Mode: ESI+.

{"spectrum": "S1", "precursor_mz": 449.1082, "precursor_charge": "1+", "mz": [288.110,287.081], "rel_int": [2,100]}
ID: Ion formula C21H21O11+; adduct and structure open. A better scan would help confirm this. Much of the strong signal is not assigned to this ion. It comes off at 40.3 min. CE 35.

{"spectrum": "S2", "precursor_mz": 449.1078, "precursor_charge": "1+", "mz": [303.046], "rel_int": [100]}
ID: Ion formula probably C21H21O11+. A better scan would help confirm this. Much of the strong signal is not assigned to this ion. It comes off at 40.7 min. CE 35.

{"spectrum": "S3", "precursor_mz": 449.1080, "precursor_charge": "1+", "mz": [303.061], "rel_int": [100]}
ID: Ion formula probably C21H21O11+. A better scan would help confirm this. Much of the strong signal is not assigned to this ion. It comes off at 40.7 min. CE 35.

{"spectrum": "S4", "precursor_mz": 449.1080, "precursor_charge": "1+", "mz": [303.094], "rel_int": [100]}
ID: Ion formula probably C21H21O11+. A better scan would help confirm this. It comes off at 40.7 min. CE 35.

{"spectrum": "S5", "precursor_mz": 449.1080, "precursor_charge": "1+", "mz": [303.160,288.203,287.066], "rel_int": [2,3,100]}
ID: Ion formula probably C21H21O11+. A better scan would help confirm this. Much of the strong signal is not assigned to this ion. It comes off at 40.3 min. CE 35.

{"spectrum": "S6", "precursor_mz": 449.1081, "precursor_charge": "1+", "mz": [303.052], "rel_int": [100], "ann": ["C15H11O7+"]}
ID: Ion formula probably C21H21O11+. A better scan would help confirm this. It comes off at 40.6 min. CE 35.

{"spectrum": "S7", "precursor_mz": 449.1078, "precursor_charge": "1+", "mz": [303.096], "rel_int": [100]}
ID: Ion formula C21H21O11+; adduct and structure open. A better scan would help confirm this. Much of the strong signal is not assigned to this ion. It comes off at 40.5 min. CE 35.

{"spectrum": "S8", "precursor_mz": 449.1078, "precursor_charge": "1+", "mz": [303.086], "rel_int": [100], "ann": ["C16H15O6+"]}
ID: Ion formula C21H21O11+; adduct and structure open. It comes off at 40.5 min. CE 35.

{"spectrum": "S9", "precursor_mz": 479.1184, "precursor_charge": "1+", "mz": [318.178,317.085], "rel_int": [3,100], "ann": ["","C13H17O9+"]}
ID: Ion formula C22H23O12+; adduct and structure open. A better scan would help confirm this. It comes off at 38.5 min. CE 35.

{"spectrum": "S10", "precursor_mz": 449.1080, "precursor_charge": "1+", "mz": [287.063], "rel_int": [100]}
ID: Ion formula probably C21H21O11+. A better scan would help confirm this. It comes off at 40.3 min. CE 35.

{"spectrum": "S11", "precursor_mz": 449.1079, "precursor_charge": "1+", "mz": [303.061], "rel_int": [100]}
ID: Ion formula probably C21H21O11+. A better scan would help confirm this. Much of the strong signal is not assigned to this ion. It comes off at 40.6 min. CE 35.

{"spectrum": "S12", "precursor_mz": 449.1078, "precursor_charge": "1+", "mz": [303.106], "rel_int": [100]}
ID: Ion formula C21H21O11+; adduct and structure open. A better scan would help confirm this. It comes off at 40.7 min. CE 35.

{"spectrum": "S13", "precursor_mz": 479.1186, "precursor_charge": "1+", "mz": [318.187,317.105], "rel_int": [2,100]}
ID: Ion formula C22H23O12+; adduct and structure open. A better scan would help confirm this. It comes off at 38.5 min. CE 35.

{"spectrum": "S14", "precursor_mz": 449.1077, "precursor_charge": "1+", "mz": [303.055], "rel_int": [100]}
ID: Ion formula probably C21H21O11+. A better scan would help confirm this. Much of the strong signal is not assigned to this ion. It comes off at 40.6 min. CE 35.

{"spectrum": "S15", "precursor_mz": 449.1080, "precursor_charge": "1+", "mz": [303.101], "rel_int": [100], "ann": ["C20H15O3+"]}
ID: Ion formula C21H21O11+; adduct and structure open. A better scan would help confirm this. It comes off at 40.5 min. CE 35.

{"spectrum": "S16", "precursor_mz": 449.1083, "precursor_charge": "1+", "mz": [303.033,288.110,287.071], "rel_int": [8,2,100], "ann": ["C11H11O10+","","C19H11O3+"]}
ID: Ion formula probably C21H21O11+. A better scan would help confirm this. It comes off at 40.4 min. CE 35.

{"spectrum": "S17", "precursor_mz": 449.1076, "precursor_charge": "1+", "mz": [303.063], "rel_int": [100], "ann": ["C19H11O4+"]}
ID: Ion formula C21H21O11+; adduct and structure open. A better scan would help confirm this. It comes off at 40.7 min. CE 35.

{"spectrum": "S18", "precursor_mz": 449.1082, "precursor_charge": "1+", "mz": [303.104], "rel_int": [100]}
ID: Ion formula C21H21O11+; adduct and structure open. A better scan would help confirm this. It comes off at 40.6 min. CE 35.

{"spectrum": "S19", "precursor_mz": 449.1079, "precursor_charge": "1+", "mz": [303.069], "rel_int": [100], "ann": ["C12H15O9+"]}
ID: Ion formula C21H21O11+; adduct and structure open. A better scan would help confirm this. It comes off at 40.6 min. CE 35.

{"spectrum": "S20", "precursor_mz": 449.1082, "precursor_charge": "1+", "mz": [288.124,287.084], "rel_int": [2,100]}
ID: Ion formula C21H21O11+; adduct and structure open. A better scan would help confirm this. Much of the strong signal is not assigned to this ion. It comes off at 40.3 min. CE 35.

{"spectrum": "S21", "precursor_mz": 449.1078, "precursor_charge": "1+", "mz": [303.086,287.087], "rel_int": [100,2], "ann": ["C16H15O6+",""]}
ID: Ion formula probably C21H21O11+. It comes off at 40.5 min. CE 35.

{"spectrum": "S22", "precursor_mz": 449.1080, "precursor_charge": "1+", "mz": [303.103], "rel_int": [100], "ann": ["C20H15O3+"]}
ID: Ion formula C21H21O11+; adduct and structure open. A better scan would help confirm this. It comes off at 40.5 min. CE 35.

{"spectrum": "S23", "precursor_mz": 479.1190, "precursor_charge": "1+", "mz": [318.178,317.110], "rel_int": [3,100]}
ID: Ion formula C22H23O12+; adduct and structure open. A better scan would help confirm this. It comes off at 38.5 min. CE 35.

{"spectrum": "S24", "precursor_mz": 479.1190, "precursor_charge": "1+", "mz": [318.126,317.081], "rel_int": [3,100], "ann": ["","C20H13O4+"]}
ID: Ion formula C22H23O12+; adduct and structure open. It comes off at 38.4 min. CE 35.

{"spectrum": "S25", "precursor_mz": 449.1079, "precursor_charge": "1+", "mz": [287.071], "rel_int": [100], "ann": ["C19H11O3+"]}
ID: Ion formula probably C21H21O11+. A better scan would help confirm this. It comes off at 40.3 min. CE 35.

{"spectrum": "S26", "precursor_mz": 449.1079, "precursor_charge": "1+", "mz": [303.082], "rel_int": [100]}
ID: Ion formula probably C21H21O11+. A better scan would help confirm this. Much of the strong signal is not assigned to this ion. It comes off at 40.7 min. CE 35.

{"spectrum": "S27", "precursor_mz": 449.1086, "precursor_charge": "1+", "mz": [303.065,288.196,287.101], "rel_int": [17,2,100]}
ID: Ion formula probably C21H21O11+. A better scan would help confirm this. Much of the strong signal is not assigned to this ion. It comes off at 40.4 min. CE 35.

{"spectrum": "S28", "precursor_mz": 479.1184, "precursor_charge": "1+", "mz": [318.098,317.087], "rel_int": [4,100], "ann": ["","C13H17O9+"]}
ID: Ion formula C22H23O12+; adduct and structure open. A better scan would help confirm this. It comes off at 38.5 min. CE 35.

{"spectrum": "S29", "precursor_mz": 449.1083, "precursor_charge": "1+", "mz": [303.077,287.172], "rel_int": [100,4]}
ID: Ion formula probably C21H21O11+. A better scan would help confirm this. Much of the strong signal is not assigned to this ion. It comes off at 40.5 min. CE 35.

{"spectrum": "S30", "precursor_mz": 479.1184, "precursor_charge": "1+", "mz": [318.056,317.078], "rel_int": [3,100], "ann": ["","C20H13O4+"]}
ID: Ion formula C22H23O12+; adduct and structure open. A better scan would help confirm this. It comes off at 38.4 min. CE 35.

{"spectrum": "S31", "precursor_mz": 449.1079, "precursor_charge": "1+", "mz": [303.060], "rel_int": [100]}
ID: Ion formula probably C21H21O11+. A better scan would help confirm this. Much of the strong signal is not assigned to this ion. It comes off at 40.6 min. CE 35.

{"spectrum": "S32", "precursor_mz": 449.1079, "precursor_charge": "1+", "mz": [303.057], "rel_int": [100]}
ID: Ion formula probably C21H21O11+. A better scan would help confirm this. Much of the strong signal is not assigned to this ion. It comes off at 40.7 min. CE 35.

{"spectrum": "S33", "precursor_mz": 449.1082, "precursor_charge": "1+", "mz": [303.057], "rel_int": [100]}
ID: Ion formula probably C21H21O11+. A better scan would help confirm this. Much of the strong signal is not assigned to this ion. It comes off at 40.5 min. CE 35.

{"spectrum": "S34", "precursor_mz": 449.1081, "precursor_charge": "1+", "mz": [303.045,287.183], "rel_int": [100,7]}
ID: Ion formula probably C21H21O11+. A better scan would help confirm this. Much of the strong signal is not assigned to this ion. It comes off at 40.4 min. CE 35.

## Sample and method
Listed for the study as a whole: Lotus japonicus, blank sample
MS platform: LTQ-FT (Thermo Fisher Scientific)
This injection: tissue: flower; ecotype: MG-20; organism: Lotus japonicus
Title: Lotus japonicus flower metabolite analysis
Accession: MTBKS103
